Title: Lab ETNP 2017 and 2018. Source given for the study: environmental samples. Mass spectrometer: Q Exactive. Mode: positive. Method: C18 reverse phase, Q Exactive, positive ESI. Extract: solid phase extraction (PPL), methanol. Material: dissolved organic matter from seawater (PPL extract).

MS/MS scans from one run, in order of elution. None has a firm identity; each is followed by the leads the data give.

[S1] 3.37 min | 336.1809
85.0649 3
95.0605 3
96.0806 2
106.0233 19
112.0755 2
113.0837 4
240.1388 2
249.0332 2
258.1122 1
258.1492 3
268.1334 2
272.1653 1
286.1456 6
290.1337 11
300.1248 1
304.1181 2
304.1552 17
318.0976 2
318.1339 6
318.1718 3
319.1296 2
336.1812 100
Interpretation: Likely formula C18H25NO5 ([M+H]+, ion C18H26NO5+).

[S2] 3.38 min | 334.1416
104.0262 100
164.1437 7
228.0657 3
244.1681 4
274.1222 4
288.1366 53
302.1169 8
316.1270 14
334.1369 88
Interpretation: Reads as metal adduct ion.

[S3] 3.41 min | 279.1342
124.0757 4 C7H10NO+
136.0998 5 C8H12N2+•
147.0917 44 C9H11N2+
173.0945 2
187.0884 2
201.1040 5
203.1181 9 C12H15N2O+ (loss of C2H4O3)
216.1025 3 C13H14NO2+ (loss of CH5NO2)
219.0573 13
219.1132 3 C12H15N2O2+ (loss of C2H4O2)
229.0975 30 C13H13N2O2+ (loss of CH6O2)
233.1316 4
234.1123 4 C13H16NO3+ (loss of CH3NO)
235.1107 2
235.1445 10 C13H19N2O2+ (loss of CO2)
247.0714 14
247.1082 26 C13H15N2O3+ (loss of CH4O)
247.1443 7
261.1235 30 C14H17N2O3+ (loss of H2O)
261.1598 5
262.1076 3 C14H16NO4+ (loss of NH3)
279.1343 100 C14H19N2O4+ precursor
Interpretation: Composition C14H19N2O4+; not identified further. This scan alone may not settle the call.

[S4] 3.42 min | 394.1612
83.0606 4
84.0446 5 C4H6NO+
95.0605 12 C5H7N2+
96.0445 60 C5H6NO+
109.0762 8 C6H9N2+
113.0710 26 C5H9N2O+
114.0551 10 C5H8NO2+
125.0711 45 C6H9N2O+
137.0711 50 C7H9N2O+
138.0551 43 C7H8NO2+
155.0816 100 C7H11N2O2+
167.0817 68 C8H11N2O2+
178.0978 12 C9H12N3O+
179.0822 6 C9H11N2O2+
196.1084 34 C9H14N3O2+
197.0923 72 C9H13N2O3+
199.0966 5
238.1191 15 C11H16N3O3+
256.1295 33 C11H18N3O4+
334.1383 3
376.1432 7
377.1317 4
Interpretation: Ion formula probably C18H24N3O7+.

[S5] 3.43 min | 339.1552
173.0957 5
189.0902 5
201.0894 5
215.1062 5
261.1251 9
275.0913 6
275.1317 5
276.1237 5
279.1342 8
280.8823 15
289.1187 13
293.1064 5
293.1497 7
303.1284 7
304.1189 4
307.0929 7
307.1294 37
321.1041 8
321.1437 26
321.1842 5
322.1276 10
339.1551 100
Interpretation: Composition C16H23N2O6+; not identified further.

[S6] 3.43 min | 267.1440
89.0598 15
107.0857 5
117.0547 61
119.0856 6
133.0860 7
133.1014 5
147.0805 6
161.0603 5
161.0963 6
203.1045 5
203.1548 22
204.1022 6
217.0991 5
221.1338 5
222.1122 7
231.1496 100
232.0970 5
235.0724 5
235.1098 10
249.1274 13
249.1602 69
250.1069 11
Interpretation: Likely formula C11H22O7 ([M+H]+, ion C11H23O7+).

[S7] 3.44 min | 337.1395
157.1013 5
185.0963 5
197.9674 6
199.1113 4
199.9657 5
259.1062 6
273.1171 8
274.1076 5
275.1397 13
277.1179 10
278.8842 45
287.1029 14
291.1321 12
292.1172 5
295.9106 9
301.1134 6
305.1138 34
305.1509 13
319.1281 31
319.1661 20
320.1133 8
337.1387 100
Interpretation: Likely formula C16H20N2O6 ([M+H]+, ion C16H21N2O6+).

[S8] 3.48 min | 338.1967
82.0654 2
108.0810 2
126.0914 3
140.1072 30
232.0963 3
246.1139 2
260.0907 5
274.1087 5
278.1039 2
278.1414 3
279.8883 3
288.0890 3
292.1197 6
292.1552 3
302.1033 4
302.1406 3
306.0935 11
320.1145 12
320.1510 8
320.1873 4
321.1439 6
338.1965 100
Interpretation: Likely formula C18H27NO5 ([M+H]+, ion C18H28NO5+).

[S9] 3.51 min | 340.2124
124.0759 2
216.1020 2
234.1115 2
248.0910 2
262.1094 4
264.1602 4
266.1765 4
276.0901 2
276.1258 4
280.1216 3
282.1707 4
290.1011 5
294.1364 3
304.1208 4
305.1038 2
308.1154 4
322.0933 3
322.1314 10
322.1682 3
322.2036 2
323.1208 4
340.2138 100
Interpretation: Ion formula probably C18H30NO5+. Another ion of the same compound would help confirm this.

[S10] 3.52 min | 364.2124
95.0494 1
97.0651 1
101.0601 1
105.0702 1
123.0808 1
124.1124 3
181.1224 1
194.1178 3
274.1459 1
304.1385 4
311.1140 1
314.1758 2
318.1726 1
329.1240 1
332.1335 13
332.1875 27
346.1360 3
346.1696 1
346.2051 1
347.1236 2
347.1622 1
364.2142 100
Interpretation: Likely formula C20H29NO5 ([M+H]+, ion C20H30NO5+).

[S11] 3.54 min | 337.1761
123.0553 4 C6H7N2O+
145.1011 3 C11H13+
157.1012 3 C12H13+
163.1484 3 C12H19+
187.0886 4
259.1054 4
259.1447 4 C15H19N2O2+ (loss of C2H6O3)
261.1236 5 C14H17N2O3+ (loss of C3H8O2)
263.1015 4
273.1166 6
277.1175 7
278.8844 6
287.1032 5
287.1387 38 C16H19N2O3+ (loss of CH6O2)
291.1332 8
301.1137 6
305.1136 36
305.1503 29 C16H21N2O4+ (loss of CH4O)
319.1277 20
319.1656 30 C17H23N2O4+ (loss of H2O)
320.1140 6
337.1774 100 C17H25N2O5+ precursor
Interpretation: Ion formula probably C17H25N2O5+. This spectrum alone may not be enough to confirm it.

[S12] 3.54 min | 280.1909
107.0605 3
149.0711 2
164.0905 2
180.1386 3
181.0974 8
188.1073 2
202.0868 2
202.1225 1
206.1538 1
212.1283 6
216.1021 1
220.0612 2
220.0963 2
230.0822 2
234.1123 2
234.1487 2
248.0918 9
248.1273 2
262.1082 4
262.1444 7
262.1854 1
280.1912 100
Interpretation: Ion formula probably C16H26NO3+. This scan alone may not settle the call.

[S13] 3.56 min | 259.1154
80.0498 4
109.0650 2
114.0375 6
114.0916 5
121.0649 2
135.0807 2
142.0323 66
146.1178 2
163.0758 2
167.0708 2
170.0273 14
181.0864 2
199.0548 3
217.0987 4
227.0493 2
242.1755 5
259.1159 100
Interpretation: Composition C10H20NaO6+; not identified further. Another ion of the same compound would help confirm this.

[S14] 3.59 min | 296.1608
84.0809 1 C5H10N+
162.1028 24 C9H12N3+
264.0864 1
278.1021 1
278.1437 2
296.1602 100 C14H22N3O4+ precursor
Interpretation: Likely formula C14H21N3O4 ([M+H]+, ion C14H22N3O4+). This scan alone may not settle the call.
Structure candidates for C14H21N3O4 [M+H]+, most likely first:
- 17% Cc1cc2nc(N)n(CC(O)C(O)C(O)CO)c2cc1C (in silico)
- 83% something else

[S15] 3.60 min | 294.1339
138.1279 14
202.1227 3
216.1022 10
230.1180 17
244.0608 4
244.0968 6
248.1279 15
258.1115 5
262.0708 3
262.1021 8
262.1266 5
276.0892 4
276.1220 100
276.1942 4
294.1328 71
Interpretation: Composition C15H20NO5+; not identified further. This scan alone may not settle the call.

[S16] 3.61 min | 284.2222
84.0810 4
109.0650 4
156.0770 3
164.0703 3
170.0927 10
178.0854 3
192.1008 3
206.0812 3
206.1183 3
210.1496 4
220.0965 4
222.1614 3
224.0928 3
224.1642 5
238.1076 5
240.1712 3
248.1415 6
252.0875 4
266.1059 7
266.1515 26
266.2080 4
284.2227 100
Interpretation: Ion formula probably C16H30NO3+. Another ion of the same compound would help confirm this.

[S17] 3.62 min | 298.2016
112.0759 6 C6H10NO+
152.1071 4 C9H14NO+
156.1024 3 C8H14NO2+
192.1014 2
206.0808 2
220.0970 5
234.1119 3
235.0968 2
238.1074 4
248.0918 4
248.1651 2
252.1234 4
252.1597 2
262.1084 3
266.1028 5
280.0831 3
280.1191 8
280.1588 3
280.1911 59 C16H26NO3+ (loss of H2O)
281.0999 3
281.1388 2
298.2017 100 C16H28NO4+ precursor
Interpretation: Likely formula C16H27NO4 ([M+H]+, ion C16H28NO4+).

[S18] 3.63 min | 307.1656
135.0806 2 C9H11O+
157.1011 2 C12H13+
173.0961 2 C12H13O+
202.0869 2 C12H12NO2+
203.1202 2
215.1045 2
229.1001 5
230.0815 4 C13H12NO3+ (loss of C3H11NO)
245.1302 4
247.1079 5 C13H15N2O3+ (loss of C3H8O)
247.1446 16 C14H19N2O2+ (loss of C2H4O2)
257.0938 2
261.1228 5 C14H17N2O3+ (loss of C2H6O)
262.1077 2 C14H16NO4+ (loss of C2H7N)
263.1394 2 C14H19N2O3+ (loss of C2H4O)
275.1045 6
275.1391 39 C15H19N2O3+ (loss of CH4O)
279.1710 4 C15H23N2O3+ (loss of CO)
289.1183 17
289.1548 10 C16H21N2O3+ (loss of H2O)
290.1029 4
307.1667 100 C16H23N2O4+ precursor
Interpretation: Ion formula probably C16H23N2O4+.

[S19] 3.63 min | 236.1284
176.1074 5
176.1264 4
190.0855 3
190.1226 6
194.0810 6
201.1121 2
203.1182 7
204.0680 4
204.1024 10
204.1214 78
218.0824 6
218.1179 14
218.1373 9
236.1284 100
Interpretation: Composition C13H18NO3+; not identified further. This scan alone may not settle the call.

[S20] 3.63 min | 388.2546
87.0443 4
89.0599 100 C4H9O2+
107.0705 3
133.0861 70 C6H13O3+
177.1124 21 C8H17O4+
283.1753 3
307.1183 3
327.2021 3
335.1132 3
353.1243 5
371.2281 23 C16H35O9+ (loss of NH3)
Interpretation: Likely Octaethylene glycol, OCCOCCOCCOCCOCCOCCOCCOCCO (C16H34O9, [M+NH4]+).
Structure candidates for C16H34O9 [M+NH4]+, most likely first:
- 89% Octaethylene glycol, OCCOCCOCCOCCOCCOCCOCCOCCO
- 11% something else

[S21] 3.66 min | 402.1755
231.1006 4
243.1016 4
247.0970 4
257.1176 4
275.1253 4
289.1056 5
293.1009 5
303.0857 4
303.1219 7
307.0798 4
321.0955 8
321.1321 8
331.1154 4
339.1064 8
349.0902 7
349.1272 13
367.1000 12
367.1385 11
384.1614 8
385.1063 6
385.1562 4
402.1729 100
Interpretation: Losses from the precursor: H2O + NH3 to 367.1385. No formula scored well. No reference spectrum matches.

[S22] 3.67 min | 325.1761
124.0759 6 C7H10NO+
164.1312 5 C10H16N2+•
173.0962 7 C12H13O+
179.1184 10 C10H15N2O+
201.0910 6 C13H13O2+
247.1073 5 C13H15N2O3+ (loss of C3H10O2)
247.1459 8
251.1392 7 C13H19N2O3+ (loss of C3H6O2)
261.1150 7
263.1761 11 C15H23N2O2+ (loss of CH2O3)
275.1031 15
275.1389 5 C15H19N2O3+ (loss of CH6O2)
279.1314 7
279.1709 11 C15H23N2O3+ (loss of CH2O2)
280.1180 5 C14H18NO5+ (loss of C2H7N)
289.1537 11
293.1140 17
293.1504 11 C15H21N2O4+ (loss of CH4O)
307.1278 17
307.1658 16 C16H23N2O4+ (loss of H2O)
308.1140 7
325.1770 100 C16H25N2O5+ precursor
Interpretation: Likely formula C16H24N2O5 ([M+H]+, ion C16H25N2O5+).
